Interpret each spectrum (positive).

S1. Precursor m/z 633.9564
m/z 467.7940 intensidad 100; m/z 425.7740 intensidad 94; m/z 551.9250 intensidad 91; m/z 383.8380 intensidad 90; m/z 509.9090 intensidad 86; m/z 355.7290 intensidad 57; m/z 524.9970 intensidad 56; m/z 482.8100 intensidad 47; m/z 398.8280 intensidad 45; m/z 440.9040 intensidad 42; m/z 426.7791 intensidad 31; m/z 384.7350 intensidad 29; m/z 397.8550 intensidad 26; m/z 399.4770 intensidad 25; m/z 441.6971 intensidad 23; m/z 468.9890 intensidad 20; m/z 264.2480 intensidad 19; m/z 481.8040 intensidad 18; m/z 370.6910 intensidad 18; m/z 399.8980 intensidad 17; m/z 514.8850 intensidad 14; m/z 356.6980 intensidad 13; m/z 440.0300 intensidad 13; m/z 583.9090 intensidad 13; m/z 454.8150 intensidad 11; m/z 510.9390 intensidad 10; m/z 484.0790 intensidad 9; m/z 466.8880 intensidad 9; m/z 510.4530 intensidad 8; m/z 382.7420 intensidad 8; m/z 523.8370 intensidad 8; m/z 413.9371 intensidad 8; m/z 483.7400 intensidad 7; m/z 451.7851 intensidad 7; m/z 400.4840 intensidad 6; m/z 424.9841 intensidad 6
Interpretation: Reads as inorganic or metal-containing ion. Confidence 0.65. tR 2495 s.

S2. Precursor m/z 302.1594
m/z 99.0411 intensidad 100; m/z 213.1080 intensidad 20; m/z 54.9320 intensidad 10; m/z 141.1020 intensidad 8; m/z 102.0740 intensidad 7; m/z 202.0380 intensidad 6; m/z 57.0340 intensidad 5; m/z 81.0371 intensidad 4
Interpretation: Composition C14H24NO6+; not identified further. A better scan would help confirm this. Some main peaks are unassigned, so the spectrum may be mixed. tR 2495 s.

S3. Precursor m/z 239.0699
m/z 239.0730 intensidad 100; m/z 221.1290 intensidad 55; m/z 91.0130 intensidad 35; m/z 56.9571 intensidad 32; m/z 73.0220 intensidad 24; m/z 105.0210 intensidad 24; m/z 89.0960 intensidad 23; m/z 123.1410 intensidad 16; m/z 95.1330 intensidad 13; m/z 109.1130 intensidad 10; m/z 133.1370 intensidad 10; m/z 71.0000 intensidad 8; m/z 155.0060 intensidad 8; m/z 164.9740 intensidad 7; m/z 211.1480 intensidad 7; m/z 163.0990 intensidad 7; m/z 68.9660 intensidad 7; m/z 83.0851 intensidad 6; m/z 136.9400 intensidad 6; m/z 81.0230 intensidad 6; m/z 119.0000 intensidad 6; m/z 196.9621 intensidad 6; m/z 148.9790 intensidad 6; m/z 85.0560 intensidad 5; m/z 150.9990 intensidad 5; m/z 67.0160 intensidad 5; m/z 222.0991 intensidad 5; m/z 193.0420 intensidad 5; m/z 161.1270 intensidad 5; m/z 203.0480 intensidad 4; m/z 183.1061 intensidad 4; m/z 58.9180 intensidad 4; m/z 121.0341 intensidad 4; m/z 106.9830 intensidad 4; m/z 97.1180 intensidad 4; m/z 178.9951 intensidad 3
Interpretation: No confident match or formula. tR 2495 s.

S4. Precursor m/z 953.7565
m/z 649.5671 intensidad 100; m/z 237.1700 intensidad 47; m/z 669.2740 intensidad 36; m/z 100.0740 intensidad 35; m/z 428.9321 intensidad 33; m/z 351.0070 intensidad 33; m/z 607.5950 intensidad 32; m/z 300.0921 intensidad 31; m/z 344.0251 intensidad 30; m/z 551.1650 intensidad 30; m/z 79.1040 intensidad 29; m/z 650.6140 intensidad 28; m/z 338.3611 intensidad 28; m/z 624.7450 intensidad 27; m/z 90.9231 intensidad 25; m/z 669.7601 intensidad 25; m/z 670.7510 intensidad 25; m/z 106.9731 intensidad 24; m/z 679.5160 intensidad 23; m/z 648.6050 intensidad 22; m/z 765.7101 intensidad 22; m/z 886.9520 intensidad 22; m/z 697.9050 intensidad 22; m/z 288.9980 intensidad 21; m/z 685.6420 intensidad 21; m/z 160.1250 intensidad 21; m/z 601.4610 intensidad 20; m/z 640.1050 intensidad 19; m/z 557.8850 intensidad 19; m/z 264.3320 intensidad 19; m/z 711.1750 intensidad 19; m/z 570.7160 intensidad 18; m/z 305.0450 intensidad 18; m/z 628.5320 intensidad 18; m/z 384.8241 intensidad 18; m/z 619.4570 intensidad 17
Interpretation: Composition C61H102NaO6+; not identified further. This ion alone may not settle the call. Some main peaks are unassigned, so the spectrum may be mixed. tR 2496 s.

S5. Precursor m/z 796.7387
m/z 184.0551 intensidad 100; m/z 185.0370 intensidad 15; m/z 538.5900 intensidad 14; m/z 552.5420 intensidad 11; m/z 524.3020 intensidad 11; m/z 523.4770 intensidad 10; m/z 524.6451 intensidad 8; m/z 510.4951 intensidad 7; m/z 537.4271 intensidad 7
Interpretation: Tentative composition C49H98NO6+. Some main peaks are unassigned, so the spectrum may be mixed. tR 2496 s.

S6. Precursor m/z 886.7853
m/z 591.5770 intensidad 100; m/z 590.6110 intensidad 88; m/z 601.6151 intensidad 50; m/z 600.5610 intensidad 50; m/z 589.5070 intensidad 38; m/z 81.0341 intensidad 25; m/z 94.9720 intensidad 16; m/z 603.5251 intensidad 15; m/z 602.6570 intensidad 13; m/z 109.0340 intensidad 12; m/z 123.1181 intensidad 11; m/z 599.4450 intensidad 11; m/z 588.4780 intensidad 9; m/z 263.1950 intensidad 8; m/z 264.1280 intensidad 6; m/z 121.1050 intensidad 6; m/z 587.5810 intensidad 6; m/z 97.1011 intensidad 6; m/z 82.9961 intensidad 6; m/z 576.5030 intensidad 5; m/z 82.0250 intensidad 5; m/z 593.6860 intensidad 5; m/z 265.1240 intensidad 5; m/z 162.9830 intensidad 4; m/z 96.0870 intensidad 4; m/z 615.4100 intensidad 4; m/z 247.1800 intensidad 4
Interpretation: Tentative composition C56H104NO6+. tR 2496 s.

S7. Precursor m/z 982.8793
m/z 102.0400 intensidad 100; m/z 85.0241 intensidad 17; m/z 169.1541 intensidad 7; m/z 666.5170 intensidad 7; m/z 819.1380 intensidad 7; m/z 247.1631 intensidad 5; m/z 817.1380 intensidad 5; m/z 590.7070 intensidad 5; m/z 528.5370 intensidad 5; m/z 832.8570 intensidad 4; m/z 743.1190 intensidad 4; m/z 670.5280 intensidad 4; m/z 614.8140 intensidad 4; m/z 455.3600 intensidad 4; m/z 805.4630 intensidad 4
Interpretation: Tentative composition C63H116NO6+. Some main peaks are unassigned, so the spectrum may be mixed. tR 2497 s.

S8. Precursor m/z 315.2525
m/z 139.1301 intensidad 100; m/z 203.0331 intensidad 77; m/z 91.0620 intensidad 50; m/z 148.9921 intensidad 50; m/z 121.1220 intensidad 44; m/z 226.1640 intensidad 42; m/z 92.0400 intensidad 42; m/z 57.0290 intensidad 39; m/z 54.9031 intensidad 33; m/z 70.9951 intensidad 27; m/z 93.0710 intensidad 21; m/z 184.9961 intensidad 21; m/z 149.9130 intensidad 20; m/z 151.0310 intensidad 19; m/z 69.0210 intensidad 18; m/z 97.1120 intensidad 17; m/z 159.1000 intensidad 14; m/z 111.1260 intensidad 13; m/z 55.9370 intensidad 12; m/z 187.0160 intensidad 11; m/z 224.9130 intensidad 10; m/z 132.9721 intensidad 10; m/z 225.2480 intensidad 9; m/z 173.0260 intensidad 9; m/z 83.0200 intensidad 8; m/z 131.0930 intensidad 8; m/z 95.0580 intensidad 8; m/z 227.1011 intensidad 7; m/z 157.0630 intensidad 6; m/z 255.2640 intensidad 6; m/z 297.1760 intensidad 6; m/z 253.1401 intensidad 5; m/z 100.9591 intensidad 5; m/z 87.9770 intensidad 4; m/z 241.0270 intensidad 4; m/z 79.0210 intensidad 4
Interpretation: Tentative composition C18H35O4+. A better scan would help confirm this. Some main peaks are unassigned, so the spectrum may be mixed. tR 2497 s.

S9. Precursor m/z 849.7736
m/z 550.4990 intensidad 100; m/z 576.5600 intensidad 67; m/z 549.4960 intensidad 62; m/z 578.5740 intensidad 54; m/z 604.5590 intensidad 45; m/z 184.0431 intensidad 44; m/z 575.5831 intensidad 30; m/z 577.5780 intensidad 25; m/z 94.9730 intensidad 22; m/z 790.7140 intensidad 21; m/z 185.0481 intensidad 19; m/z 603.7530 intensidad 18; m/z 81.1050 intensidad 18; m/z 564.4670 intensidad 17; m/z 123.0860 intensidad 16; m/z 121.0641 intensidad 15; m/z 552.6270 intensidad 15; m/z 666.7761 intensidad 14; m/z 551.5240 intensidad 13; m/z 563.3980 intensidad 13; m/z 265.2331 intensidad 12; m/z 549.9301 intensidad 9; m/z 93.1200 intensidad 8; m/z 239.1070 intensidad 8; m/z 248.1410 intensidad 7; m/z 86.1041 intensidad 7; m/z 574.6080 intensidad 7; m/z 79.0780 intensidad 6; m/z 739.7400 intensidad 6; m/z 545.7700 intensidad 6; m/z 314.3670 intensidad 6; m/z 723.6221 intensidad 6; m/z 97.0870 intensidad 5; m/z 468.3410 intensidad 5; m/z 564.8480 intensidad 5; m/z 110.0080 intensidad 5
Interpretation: Tentative composition C53H102NO6+. The selected precursor is its M+1 isotope peak. tR 2498 s.

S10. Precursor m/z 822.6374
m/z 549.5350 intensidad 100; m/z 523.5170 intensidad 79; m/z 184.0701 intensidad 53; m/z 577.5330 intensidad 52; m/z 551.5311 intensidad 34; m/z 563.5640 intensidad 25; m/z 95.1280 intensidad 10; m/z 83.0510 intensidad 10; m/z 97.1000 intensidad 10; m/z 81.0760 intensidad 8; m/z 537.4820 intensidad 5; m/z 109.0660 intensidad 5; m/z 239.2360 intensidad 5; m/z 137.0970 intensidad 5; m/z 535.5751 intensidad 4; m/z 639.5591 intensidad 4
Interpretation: Tentative composition C48H89NO7P+. tR 2498 s.

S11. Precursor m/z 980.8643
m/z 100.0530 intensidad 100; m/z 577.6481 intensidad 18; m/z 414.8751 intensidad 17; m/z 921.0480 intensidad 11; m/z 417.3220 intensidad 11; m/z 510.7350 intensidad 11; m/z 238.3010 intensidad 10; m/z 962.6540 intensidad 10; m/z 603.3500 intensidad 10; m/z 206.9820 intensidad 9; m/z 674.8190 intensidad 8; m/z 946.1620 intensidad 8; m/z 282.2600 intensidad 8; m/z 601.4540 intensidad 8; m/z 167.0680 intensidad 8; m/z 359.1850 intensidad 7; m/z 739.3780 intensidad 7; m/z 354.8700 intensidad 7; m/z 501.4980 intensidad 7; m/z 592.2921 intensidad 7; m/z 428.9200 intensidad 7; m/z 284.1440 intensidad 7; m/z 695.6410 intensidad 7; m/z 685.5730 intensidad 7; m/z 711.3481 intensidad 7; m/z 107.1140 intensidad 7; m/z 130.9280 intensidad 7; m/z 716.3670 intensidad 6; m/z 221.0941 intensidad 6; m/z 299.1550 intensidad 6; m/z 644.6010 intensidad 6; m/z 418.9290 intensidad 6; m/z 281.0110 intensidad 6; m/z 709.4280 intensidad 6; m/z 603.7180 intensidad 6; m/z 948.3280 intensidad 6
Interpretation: Tentative composition C63H114NO6+. tR 2498 s.

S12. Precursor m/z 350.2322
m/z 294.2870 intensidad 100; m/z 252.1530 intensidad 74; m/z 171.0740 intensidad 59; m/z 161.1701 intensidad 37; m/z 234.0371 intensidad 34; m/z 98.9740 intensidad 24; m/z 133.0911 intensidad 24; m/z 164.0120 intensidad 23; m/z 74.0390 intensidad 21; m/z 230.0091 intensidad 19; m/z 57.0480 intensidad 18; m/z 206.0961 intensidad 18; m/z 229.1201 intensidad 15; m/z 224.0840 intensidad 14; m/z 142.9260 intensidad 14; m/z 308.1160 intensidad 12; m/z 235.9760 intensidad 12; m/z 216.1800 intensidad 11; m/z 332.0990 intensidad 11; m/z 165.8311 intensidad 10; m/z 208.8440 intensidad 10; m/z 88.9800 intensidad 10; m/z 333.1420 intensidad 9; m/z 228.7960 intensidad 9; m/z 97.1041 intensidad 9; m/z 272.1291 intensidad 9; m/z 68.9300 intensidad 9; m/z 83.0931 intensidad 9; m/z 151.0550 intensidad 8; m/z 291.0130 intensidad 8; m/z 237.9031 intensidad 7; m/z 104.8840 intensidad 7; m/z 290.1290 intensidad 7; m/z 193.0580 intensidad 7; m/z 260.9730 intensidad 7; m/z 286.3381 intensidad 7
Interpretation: Tentative composition C20H32NO4+. Some main peaks are unassigned, so the spectrum may be mixed. tR 2498 s.

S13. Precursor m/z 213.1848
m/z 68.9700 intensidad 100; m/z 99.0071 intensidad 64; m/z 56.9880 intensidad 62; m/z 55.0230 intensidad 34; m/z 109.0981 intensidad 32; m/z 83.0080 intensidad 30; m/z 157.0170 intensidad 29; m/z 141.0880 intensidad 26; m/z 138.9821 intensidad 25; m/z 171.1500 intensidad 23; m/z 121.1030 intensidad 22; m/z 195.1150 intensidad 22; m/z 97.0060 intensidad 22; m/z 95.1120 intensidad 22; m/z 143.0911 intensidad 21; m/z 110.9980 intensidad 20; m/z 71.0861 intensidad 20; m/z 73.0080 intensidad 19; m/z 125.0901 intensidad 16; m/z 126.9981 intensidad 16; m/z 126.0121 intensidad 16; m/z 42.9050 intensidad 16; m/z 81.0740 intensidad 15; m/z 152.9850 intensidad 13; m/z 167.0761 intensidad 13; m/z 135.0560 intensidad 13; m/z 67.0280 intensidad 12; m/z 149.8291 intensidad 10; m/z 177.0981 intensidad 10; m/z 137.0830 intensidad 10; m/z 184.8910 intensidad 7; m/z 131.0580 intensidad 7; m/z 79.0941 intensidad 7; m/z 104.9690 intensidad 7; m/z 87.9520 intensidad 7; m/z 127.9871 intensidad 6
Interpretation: Tentative composition C13H25O2+. Some main peaks are unassigned, so the spectrum may be mixed. tR 2499 s.

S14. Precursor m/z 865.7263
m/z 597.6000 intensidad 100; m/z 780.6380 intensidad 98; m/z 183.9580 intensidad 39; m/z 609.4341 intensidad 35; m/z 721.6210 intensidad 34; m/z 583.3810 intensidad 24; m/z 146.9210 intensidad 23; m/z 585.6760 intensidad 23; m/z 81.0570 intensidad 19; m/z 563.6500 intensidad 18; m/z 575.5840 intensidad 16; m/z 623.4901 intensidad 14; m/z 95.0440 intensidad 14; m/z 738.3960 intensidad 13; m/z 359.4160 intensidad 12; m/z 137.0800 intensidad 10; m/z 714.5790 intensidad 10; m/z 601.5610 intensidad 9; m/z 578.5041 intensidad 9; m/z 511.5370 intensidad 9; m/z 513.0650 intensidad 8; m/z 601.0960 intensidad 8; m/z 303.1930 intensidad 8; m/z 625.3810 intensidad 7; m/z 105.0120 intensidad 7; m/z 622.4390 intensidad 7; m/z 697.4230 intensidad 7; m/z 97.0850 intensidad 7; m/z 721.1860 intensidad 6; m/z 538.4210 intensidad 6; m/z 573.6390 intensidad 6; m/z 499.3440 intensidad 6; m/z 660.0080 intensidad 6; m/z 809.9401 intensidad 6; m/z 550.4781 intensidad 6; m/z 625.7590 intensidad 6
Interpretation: Tentative composition C54H98NaO6+. This ion alone may not settle the call. tR 2499 s.

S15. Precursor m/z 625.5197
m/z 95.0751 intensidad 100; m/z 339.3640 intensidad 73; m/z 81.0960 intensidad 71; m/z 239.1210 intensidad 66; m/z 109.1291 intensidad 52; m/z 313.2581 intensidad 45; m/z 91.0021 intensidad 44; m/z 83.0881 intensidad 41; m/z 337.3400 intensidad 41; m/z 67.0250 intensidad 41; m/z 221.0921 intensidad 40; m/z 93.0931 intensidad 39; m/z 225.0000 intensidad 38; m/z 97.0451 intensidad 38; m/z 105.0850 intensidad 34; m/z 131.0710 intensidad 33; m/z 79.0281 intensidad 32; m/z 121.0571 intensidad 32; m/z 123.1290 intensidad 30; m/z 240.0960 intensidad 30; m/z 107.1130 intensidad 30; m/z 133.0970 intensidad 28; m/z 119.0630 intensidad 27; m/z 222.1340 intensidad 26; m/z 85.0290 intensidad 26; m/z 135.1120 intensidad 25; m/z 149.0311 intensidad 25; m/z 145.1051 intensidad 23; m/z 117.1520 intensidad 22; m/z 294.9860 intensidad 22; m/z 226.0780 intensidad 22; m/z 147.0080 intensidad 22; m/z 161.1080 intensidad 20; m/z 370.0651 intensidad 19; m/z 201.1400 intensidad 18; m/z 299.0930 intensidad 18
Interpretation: Tentative composition C39H70NaO4+. This ion alone may not settle the call. Some main peaks are unassigned, so the spectrum may be mixed. tR 2499 s.

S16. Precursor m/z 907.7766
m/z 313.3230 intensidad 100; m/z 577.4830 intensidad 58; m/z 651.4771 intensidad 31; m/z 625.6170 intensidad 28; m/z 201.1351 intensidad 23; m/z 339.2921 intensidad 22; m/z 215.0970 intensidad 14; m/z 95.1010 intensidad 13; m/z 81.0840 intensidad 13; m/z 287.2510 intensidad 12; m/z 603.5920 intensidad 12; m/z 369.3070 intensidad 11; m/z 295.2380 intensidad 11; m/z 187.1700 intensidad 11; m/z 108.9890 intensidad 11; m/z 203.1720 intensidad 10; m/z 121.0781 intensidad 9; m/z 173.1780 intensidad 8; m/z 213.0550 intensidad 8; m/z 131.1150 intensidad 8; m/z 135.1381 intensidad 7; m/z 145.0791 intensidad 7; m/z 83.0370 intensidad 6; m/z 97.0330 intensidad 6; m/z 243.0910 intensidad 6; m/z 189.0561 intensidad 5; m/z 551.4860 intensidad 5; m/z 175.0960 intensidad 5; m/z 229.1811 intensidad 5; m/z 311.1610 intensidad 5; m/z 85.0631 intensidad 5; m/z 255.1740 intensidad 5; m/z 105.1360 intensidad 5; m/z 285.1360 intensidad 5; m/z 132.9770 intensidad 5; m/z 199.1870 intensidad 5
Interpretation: Tentative composition C59H103O6+. A better scan would help confirm this. Some main peaks are unassigned, so the spectrum may be mixed. tR 2499 s.

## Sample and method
Organism or sample type: Homo sapiens
Acquired on: Orbitrap Eclipse
Study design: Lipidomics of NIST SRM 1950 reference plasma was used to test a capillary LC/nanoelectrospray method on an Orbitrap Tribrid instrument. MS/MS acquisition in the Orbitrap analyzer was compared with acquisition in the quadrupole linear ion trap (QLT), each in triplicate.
Sample: method: MS/MS in quadrupole linear ion trap; material: plasma (NIST SRM 1950 reference material)
Project: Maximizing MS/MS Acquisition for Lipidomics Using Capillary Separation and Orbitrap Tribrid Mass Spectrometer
